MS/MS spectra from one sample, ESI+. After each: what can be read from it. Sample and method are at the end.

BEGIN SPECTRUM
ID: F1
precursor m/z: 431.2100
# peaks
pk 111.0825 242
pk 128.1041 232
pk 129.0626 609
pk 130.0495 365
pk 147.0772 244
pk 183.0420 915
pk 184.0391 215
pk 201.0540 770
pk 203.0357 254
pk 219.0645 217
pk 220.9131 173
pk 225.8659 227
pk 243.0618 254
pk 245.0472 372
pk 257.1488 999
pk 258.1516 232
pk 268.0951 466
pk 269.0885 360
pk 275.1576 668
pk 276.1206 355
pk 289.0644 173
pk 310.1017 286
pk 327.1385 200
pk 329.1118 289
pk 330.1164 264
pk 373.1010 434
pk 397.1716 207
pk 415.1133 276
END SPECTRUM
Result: Unknown. Observed at 2.1 min.

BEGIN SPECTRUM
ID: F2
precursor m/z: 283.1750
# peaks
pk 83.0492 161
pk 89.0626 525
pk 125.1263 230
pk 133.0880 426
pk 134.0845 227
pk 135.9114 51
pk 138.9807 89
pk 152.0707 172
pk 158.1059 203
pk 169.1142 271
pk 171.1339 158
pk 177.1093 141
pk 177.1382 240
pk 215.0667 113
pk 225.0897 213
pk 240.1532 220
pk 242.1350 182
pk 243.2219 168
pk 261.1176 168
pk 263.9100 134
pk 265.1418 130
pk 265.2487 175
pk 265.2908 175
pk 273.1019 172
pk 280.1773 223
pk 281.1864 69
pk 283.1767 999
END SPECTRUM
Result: The ion is C12H27O7+. This scan alone may not settle the call. Some main peaks are unassigned, so the spectrum may be mixed. Observed at 2.2 min.

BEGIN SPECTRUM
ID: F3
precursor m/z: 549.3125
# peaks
pk 84.0468 249
pk 101.0768 240
pk 111.0806 195 C7H11O+
pk 130.0529 180
pk 147.0757 205 C5H11N2O3+
pk 162.0237 148
pk 194.1125 176 C6H16N3O4+
pk 236.9571 142
pk 240.1225 388 C12H18NO4+
pk 257.1504 857 C12H21N2O4+
pk 258.1480 284 C16H20NO2+
pk 262.1048 205
pk 270.0358 132
pk 275.1606 999 C12H23N2O5+
pk 276.1726 195
pk 277.9459 142
pk 279.1337 567 C14H19N2O4+
pk 313.1046 154
pk 330.9427 132
pk 345.2038 189
pk 366.6570 195
pk 385.0268 164
pk 395.4881 161
pk 458.1662 214
pk 501.2010 135
pk 525.9494 145
pk 526.9847 217
pk 547.0782 186
END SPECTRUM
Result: The ion is C24H45N4O10+. This scan alone may not settle the call. (p = 0.94). Observed at 2.1 min.

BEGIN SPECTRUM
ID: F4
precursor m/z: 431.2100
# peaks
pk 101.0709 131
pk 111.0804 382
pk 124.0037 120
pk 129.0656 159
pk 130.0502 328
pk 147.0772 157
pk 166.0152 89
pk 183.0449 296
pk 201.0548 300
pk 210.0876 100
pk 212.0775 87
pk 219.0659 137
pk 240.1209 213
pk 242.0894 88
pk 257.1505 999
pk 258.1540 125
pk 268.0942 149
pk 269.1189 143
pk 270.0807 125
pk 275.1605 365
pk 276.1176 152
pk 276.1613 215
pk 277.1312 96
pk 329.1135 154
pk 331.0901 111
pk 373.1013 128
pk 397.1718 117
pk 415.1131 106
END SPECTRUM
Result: Low-mass fragments fit 101.0709 C4H9N2O+. Observed at 2.1 min.

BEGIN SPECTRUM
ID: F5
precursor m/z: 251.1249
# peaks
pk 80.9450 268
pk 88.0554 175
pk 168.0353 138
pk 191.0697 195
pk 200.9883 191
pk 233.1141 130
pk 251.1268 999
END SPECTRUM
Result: Ion formula probably C12H20NaO4+. This scan alone may not settle the call. Observed at 2.4 min.

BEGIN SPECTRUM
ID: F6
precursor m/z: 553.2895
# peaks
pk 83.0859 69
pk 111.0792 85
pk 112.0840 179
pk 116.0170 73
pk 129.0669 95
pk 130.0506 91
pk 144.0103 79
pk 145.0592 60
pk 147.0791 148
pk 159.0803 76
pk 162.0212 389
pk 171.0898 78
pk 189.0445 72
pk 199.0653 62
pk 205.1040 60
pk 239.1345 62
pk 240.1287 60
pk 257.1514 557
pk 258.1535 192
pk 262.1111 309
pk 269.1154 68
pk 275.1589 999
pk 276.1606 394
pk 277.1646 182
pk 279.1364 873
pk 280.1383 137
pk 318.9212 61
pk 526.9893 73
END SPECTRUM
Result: Low-mass fragments fit 145.0592 C5H9N2O3+, 83.0859 C6H11+. Observed at 2.1 min.

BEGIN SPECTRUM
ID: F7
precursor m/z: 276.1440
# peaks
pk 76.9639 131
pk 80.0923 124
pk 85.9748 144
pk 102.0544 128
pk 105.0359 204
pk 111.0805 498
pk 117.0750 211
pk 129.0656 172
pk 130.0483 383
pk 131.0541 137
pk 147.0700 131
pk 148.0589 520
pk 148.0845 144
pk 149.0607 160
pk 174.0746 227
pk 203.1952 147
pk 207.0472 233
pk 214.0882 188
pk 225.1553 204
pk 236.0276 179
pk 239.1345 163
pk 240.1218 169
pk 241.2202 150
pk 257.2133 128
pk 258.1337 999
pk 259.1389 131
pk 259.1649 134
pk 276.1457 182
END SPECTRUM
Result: Ion formula probably C12H22NO6+. Observed at 2.4 min.

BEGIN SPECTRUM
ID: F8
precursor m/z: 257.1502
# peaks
pk 83.0873 49
pk 84.0452 59 C4H6NO+
pk 97.1193 29
pk 101.0699 342 C4H9N2O+
pk 107.0976 28
pk 111.0812 746 C7H11O+
pk 112.0825 77
pk 128.1077 134 C7H14NO+
pk 129.0446 27
pk 129.0654 569 C5H9N2O2+
pk 129.0911 44 C7H13O2+
pk 129.1135 29
pk 130.0502 744 C5H8NO3+
pk 131.0524 103
pk 132.0460 27
pk 145.0615 37 C5H9N2O3+
pk 147.0768 633 C5H11N2O3+
pk 166.1194 27
pk 173.0581 69
pk 211.1440 44 C11H19N2O2+ (CH2O2 lost)
pk 212.1335 51
pk 215.1426 33
pk 239.0978 31
pk 239.1394 286 C12H19N2O3+ (H2O lost)
pk 239.1992 31
pk 240.1246 122 C12H18NO4+ (NH3 lost)
pk 241.1201 27
pk 257.1491 999 C12H21N2O4+ (precursor)
END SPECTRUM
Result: Likely formula C12H20N2O4 ([M+H]+, ion C12H21N2O4+). Likely class: Carboxylic acids and derivatives. (p = 0.72). Observed at 2.1 min.
Chance of each structure for C12H20N2O4 [M+H]+: N(2)-[(2E)-3-methylhex-2-enoyl]-glutamine, CCCC(C)=CC(=O)NC(CCC(N)=O)C(=O)O (0.17); 5-amino-2-(hept-2-enoylamino)-5-oxopentanoic acid, CCCCC=CC(=O)NC(CCC(N)=O)C(=O)O (in silico) (0.06); something else (0.77)

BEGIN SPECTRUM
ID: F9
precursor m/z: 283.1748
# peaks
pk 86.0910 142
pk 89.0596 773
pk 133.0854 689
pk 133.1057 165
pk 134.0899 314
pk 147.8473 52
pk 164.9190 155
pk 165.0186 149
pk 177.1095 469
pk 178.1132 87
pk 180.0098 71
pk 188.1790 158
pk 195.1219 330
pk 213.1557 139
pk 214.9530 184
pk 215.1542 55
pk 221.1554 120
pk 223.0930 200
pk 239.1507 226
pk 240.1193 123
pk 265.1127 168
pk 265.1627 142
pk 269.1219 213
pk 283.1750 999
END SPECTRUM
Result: Tentatively Hexaethylene glycol, OCCOCCOCCOCCOCCOCCO or a related isomer (C12H26O7, [M+H]+). Observed at 2.2 min.

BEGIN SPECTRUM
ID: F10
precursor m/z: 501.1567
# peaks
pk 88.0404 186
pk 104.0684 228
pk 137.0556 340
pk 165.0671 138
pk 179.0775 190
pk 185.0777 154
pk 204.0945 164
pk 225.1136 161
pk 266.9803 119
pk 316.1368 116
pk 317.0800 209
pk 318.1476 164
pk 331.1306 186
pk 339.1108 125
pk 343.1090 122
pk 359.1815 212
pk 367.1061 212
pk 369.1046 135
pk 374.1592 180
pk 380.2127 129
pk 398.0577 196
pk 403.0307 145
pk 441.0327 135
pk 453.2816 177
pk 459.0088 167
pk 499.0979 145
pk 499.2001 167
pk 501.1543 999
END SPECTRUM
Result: Ion formula probably C20H30NaO13+. This ion alone may not settle the call. Observed at 2.3 min.

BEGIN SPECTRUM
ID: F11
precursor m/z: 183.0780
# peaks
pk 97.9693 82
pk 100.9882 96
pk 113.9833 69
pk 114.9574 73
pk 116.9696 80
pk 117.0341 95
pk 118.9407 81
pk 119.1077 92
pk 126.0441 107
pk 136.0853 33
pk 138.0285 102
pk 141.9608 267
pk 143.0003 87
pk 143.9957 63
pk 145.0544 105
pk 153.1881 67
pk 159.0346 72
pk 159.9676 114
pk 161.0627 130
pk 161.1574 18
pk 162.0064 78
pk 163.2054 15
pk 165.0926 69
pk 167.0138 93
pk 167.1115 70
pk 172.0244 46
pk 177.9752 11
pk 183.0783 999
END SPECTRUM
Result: Low-mass fragments fit 119.1077 C6H15O2+. Observed at 2.4 min.

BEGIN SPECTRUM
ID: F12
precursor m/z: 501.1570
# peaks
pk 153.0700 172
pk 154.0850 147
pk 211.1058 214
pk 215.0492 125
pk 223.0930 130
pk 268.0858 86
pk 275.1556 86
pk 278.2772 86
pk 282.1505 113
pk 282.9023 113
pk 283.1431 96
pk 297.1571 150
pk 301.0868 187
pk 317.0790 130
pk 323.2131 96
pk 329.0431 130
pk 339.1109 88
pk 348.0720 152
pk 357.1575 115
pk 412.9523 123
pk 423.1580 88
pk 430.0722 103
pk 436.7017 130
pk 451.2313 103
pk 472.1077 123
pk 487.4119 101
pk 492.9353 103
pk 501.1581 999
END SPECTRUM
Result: The ion is C20H30NaO13+. This ion alone may not settle the call. Observed at 2.3 min.

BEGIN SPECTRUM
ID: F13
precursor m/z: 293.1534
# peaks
pk 76.0219 29
pk 97.1012 99 C7H13+
pk 115.1110 26
pk 116.0160 23
pk 144.0113 25
pk 162.0221 327 C5H8NO3S+
pk 163.0251 13
pk 179.0490 999 C5H11N2O3S+
pk 180.0509 62
pk 181.0459 25
pk 293.1531 159 C12H25N2O4S+ (precursor)
END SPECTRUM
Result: Likely S-(1-hydroxy-3-methylhexan-3-yl)-cysteinylglycine, CCCC(C)(CCO)SCC(N)C(=O)NCC(=O)O or a close isomer (C12H24N2O4S, [M+H]+). Likely class: Carboxylic acids and derivatives. (p = 0.73). Observed at 2.3 min.
Chance of each structure for C12H24N2O4S [M+H]+: S-(1-hydroxy-3-methylhexan-3-yl)-cysteinylglycine, CCCC(C)(CCO)SCC(N)C(=O)NCC(=O)O (0.73); something else (0.27)

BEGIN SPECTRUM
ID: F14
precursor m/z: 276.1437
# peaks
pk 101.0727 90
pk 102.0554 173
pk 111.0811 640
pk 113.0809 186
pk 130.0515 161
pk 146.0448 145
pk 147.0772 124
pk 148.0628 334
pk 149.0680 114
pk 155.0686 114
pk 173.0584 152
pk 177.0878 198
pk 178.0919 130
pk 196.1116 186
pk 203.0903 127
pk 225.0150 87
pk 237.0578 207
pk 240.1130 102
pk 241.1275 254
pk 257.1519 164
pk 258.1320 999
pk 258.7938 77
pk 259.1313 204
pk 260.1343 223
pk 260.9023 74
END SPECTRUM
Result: The ion is C12H22NO6+. This scan alone may not settle the call. Observed at 2.4 min.

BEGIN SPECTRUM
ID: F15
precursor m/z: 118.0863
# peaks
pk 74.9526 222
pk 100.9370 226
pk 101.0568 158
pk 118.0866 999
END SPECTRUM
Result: Ion formula probably C5H12NO2+. Observed at 2.2 min.

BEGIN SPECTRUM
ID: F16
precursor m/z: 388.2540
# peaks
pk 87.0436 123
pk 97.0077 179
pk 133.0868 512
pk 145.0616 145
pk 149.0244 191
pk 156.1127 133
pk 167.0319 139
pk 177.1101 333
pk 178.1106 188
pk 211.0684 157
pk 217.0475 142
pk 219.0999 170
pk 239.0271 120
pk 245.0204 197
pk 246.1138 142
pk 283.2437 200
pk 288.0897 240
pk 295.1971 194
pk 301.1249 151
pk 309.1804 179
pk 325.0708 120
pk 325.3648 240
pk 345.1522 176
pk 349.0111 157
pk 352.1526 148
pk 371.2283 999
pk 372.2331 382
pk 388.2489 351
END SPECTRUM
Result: Likely Octaethylene glycol, OCCOCCOCCOCCOCCOCCOCCOCCO (C16H34O9, [M+NH4]+). Observed at 2.6 min.

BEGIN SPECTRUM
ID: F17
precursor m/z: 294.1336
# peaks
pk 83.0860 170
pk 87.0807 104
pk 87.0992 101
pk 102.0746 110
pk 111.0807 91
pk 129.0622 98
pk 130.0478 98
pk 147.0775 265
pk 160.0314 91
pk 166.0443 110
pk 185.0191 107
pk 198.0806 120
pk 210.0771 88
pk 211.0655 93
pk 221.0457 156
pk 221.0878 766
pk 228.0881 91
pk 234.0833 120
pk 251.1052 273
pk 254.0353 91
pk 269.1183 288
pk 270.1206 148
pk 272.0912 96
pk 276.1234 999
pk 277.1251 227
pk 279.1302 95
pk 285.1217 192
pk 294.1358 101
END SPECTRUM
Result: Ion formula probably C15H20NO5+. Some main peaks are unassigned, so the spectrum may be mixed. Observed at 2.1 min.

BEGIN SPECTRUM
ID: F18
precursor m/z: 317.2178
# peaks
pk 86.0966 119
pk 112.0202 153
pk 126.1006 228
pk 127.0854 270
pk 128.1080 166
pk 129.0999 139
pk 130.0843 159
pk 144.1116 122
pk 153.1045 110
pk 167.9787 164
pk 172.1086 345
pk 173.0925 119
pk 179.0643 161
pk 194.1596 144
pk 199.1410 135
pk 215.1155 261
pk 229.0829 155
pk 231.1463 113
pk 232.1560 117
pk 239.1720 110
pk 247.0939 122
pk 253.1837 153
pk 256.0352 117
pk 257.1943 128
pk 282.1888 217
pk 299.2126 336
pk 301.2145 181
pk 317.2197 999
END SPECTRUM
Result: Mass differences fit C2H4O2 to 257.1943, C6H6 to 239.1720. Low-mass fragments fit 144.1116 C6H14N3O+, 128.1080 C7H14NO+, 86.0966 C5H12N+. Observed at 2.2 min.

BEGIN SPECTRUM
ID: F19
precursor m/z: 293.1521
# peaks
pk 84.0795 54 C5H10N+
pk 97.1011 174 C7H13+
pk 116.0165 71 C4H6NOS+
pk 116.1091 52
pk 123.1198 68
pk 144.0130 71
pk 144.8916 50
pk 151.0746 51 C9H11O2+
pk 161.9508 61
pk 162.0219 213 C5H8NO3S+
pk 162.8983 53
pk 166.0826 50
pk 173.1055 56 C11H13N2+
pk 179.0487 999 C5H11N2O3S+
pk 180.0518 221
pk 181.0420 40
pk 193.1416 32
pk 202.1086 38
pk 209.0774 49
pk 220.9899 43
pk 228.1270 33
pk 229.9471 30
pk 232.0136 31
pk 236.9815 55
pk 247.0782 40
pk 249.1040 54
pk 277.9557 32
pk 293.1514 172 C12H25N2O4S+ (precursor)
END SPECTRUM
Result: Tentatively S-(1-hydroxy-3-methylhexan-3-yl)-cysteinylglycine, CCCC(C)(CCO)SCC(N)C(=O)NCC(=O)O or a related isomer (C12H24N2O4S, [M+H]+). Likely class: Carboxylic acids and derivatives. (p = 0.70). Observed at 2.3 min.
Chance of each structure for C12H24N2O4S [M+H]+: S-(1-hydroxy-3-methylhexan-3-yl)-cysteinylglycine, CCCC(C)(CCO)SCC(N)C(=O)NCC(=O)O (0.70); something else (0.30)

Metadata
Sample origin: Homo sapiens
Instrument: maXis
Treatment: common beauty products applied
Time: week 4
Method: C18 positive ESI, maXis Q-TOF
Material: skin swab, Armpit
Clinical group: healthy
Study: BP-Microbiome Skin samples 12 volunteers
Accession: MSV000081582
